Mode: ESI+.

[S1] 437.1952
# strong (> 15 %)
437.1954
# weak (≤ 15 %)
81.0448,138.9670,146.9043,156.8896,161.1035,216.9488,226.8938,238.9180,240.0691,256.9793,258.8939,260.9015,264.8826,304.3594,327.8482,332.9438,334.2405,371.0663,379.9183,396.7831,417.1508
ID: Ion formula probably C24H30NaO6+. This scan alone may not settle the call. tR 333 s.

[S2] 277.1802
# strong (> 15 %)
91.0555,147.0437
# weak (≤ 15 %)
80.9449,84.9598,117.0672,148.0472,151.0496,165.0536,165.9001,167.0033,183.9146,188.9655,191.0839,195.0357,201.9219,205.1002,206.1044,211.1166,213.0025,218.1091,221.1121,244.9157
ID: Ion formula probably C17H25O3+. (p = 0.79). tR 365 s.
Fragment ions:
147.0437 C9H7O2+
165.0536 C9H9O3+

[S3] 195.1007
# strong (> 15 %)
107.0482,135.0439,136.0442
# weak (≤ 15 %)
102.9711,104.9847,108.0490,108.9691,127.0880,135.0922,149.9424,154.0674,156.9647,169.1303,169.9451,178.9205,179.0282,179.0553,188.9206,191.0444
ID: Ion C11H15O3+, likely [M+H]+ of C11H14O3; structure open. This scan alone may not settle the call. (p = 0.85). tR 271 s.
Fragment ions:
107.0482 C7H7O+ (loss of C4H8O2)
135.0439 C8H7O2+ (loss of C3H8O)

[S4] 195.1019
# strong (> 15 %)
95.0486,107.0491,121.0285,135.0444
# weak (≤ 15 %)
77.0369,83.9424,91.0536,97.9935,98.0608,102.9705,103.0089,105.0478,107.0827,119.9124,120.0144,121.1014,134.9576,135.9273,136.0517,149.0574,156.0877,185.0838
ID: Ion C11H15O3+, likely [M+H]+ of C11H14O3; structure open. This scan alone may not settle the call. (p = 0.75). tR 331 s.
Fragment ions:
91.0536 C7H7+
95.0486 C6H7O+
107.0491 C7H7O+ (loss of C4H8O2)
121.0285 C7H5O2+ (loss of C4H10O)
121.1014 C9H13+ (loss of C2H2O3)
135.0444 C8H7O2+ (loss of C3H8O)

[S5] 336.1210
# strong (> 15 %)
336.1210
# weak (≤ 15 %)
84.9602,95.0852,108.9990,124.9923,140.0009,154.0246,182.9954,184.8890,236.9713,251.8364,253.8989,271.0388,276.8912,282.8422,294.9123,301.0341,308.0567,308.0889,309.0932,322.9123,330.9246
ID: [M+Na]+ of C18H19NO4; best candidate, uncertain: Coumarin 314, CCOC(=O)c1cc2cc3c4c(c2oc1=O)CCCN4CCC3. tR 319 s.

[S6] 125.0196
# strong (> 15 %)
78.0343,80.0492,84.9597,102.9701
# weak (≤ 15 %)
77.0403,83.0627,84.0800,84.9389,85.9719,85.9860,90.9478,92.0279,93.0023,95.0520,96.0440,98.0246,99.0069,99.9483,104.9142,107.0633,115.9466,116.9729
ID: No formula scored well. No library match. tR 284 s.

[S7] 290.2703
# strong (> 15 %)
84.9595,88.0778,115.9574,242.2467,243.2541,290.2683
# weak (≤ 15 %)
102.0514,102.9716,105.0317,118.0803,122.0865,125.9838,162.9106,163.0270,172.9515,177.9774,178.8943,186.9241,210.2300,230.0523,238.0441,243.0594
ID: Ion formula C16H36NO3+; adduct and structure open. This scan alone may not settle the call. Much of the strong signal is not assigned to this ion. tR 268 s.

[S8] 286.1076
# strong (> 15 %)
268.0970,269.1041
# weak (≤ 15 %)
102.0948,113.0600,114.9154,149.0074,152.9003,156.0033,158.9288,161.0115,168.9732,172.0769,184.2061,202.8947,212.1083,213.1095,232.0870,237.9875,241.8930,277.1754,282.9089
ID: Ion C16H16NO4+, likely [M+H]+ of C16H15NO4; structure open. This scan alone may not settle the call. (p = 0.80). tR 286 s.
Fragment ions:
268.0970 C16H14NO3+ (loss of H2O)
269.1041 C16H15NO3+•
Chance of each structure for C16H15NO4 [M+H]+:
34% Coumarin 343, O=C(O)c1cc2cc3c4c(c2oc1=O)CCCN4CCC3
66% something else

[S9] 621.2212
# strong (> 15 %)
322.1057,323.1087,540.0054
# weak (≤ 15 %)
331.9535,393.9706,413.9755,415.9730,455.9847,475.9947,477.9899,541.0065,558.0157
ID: Ion formula probably C34H34N2NaO8+. Another ion of the same compound would help confirm this. (p = 0.65). tR 291 s.

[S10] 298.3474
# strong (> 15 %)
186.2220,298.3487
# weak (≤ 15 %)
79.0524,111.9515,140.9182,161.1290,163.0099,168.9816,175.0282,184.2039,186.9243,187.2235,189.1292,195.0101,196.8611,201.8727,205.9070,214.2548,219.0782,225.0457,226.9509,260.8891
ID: Ion formula C20H44N+; adduct and structure open. This scan alone may not settle the call. (p = 0.96). tR 349 s.
Fragment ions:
186.2220 C12H28N+
298.3487 C20H44N+ precursor

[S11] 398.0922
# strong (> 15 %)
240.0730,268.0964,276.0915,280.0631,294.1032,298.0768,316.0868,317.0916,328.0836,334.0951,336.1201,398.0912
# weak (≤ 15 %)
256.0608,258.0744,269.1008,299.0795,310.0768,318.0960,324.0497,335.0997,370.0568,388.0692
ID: No formula scored well. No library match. tR 326 s.

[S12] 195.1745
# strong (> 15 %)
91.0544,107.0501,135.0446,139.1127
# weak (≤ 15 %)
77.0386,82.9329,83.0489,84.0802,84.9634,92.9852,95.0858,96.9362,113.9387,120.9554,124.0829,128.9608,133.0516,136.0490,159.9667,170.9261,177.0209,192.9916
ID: Ion formula probably C13H23O+. tR 372 s.

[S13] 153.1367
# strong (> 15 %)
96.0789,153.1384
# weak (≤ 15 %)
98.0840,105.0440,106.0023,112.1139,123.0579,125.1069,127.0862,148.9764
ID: Low-mass fragments fit 125.1069 C7H13N2+. No formula scored well. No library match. tR 357 s.

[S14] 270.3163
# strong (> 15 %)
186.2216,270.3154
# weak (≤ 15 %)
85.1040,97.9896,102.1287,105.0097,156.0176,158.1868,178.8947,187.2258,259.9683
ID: Ion formula C18H40N+; adduct and structure open. Class: Organonitrogen compounds. This scan alone may not settle the call. (p = 0.91). tR 313 s.
Fragment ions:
102.1287 C6H16N+
186.2216 C12H28N+ (loss of C6H12)
270.3154 C18H40N+ precursor

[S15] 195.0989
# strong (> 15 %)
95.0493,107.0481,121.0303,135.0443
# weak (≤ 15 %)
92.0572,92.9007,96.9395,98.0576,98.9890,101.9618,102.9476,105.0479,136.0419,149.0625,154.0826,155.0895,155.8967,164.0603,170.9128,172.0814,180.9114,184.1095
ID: Ion formula probably C9H16NaO3+. This scan alone may not settle the call. Much of the strong signal is not assigned to this ion. tR 331 s.

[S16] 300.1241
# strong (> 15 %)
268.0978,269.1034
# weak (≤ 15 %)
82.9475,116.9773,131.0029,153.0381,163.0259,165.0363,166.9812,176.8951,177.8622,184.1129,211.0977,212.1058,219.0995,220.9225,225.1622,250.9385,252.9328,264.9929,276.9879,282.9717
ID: Neutral losses: CH4O to 268.0978. Candidate ion formulas, none certain: C17H18NO4+ (45% of fragment height). The first would be C17H17NO4 as [M+H]+. Assuming C17H18NO4+: fragments: 268.0978 C16H14NO3+, 212.1058 C14H14NO+, 211.0977 C11H15O4+, 184.1129 C13H14N+. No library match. tR 289 s.

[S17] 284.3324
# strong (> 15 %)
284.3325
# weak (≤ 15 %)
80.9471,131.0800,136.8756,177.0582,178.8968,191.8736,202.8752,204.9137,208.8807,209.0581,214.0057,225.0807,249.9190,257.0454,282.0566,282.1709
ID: Ion formula probably C19H42N+. This scan alone may not settle the call. tR 370 s.

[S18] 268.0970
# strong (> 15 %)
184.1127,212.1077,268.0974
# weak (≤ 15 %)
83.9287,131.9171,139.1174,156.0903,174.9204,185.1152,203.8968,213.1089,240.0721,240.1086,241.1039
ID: Ion formula C16H14NO3+; adduct and structure open. Class: Coumarins and derivatives. This scan alone may not settle the call. (p = 0.91). tR 291 s.
Fragment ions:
184.1127 C13H14N+ (loss of C3O3)
212.1077 C14H14NO+ (loss of C2O2)
268.0974 C16H14NO3+ precursor
Chance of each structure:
30% Coumarin 343, O=C(O)c1cc2cc3c4c(c2oc1=O)CCCN4CCC3 as [M+H-H2O]+
4% Cc1cc2oc(=O)ccc2c2c3c([nH]c12)C(=O)CCC3 as [M+H]+
3% 8,9,10,11-tetrahydro-7H-pyrano[3,2-a]acridine-3,12-dione, O=c1ccc2c(ccc3[nH]c4c(c(=O)c32)CCCC4)o1 as [M+H]+
63% something else

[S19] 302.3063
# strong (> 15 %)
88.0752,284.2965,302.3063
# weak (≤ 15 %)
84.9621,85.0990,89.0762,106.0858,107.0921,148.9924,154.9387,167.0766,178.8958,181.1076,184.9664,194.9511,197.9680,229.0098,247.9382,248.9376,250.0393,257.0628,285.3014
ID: Ion formula probably C18H40NO2+. tR 305 s.

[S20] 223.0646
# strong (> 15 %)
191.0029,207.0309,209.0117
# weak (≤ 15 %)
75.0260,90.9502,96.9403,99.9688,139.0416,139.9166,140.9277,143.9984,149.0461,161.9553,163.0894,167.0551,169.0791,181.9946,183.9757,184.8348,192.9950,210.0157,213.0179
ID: Ion formula probably C9H19S3+. This scan alone may not settle the call. Much of the strong signal is not assigned to this ion. tR 272 s.

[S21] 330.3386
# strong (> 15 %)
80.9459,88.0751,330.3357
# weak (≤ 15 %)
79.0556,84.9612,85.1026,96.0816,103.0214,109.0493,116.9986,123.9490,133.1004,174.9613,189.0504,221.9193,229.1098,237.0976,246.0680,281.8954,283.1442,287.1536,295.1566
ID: Ion formula probably C20H44NO2+. This scan alone may not settle the call. tR 346 s.

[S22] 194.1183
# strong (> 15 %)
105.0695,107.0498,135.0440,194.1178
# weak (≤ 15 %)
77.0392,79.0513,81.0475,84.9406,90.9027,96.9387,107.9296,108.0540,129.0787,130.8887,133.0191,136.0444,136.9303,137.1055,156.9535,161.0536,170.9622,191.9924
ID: Ion formula C11H16NO2+; adduct and structure open. This scan alone may not settle the call. (p = 0.98). tR 283 s.
Fragment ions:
77.0392 C6H5+
105.0695 C8H9+ (loss of C3H7NO2)
107.0498 C7H7O+ (loss of C4H9NO)
135.0440 C8H7O2+ (loss of C3H9N)
194.1178 C11H16NO2+ precursor
Chance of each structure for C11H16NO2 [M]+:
24% (4-carboxyphenyl)methyl-trimethylazanium, C[N+](C)(C)Cc1ccc(C(=O)O)cc1
76% something else

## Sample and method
Mass spectrometer: maXis
Run type: pooled QC
Method: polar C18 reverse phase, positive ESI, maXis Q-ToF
Title: Human-associated bacteria cultured with bile acids
Accession: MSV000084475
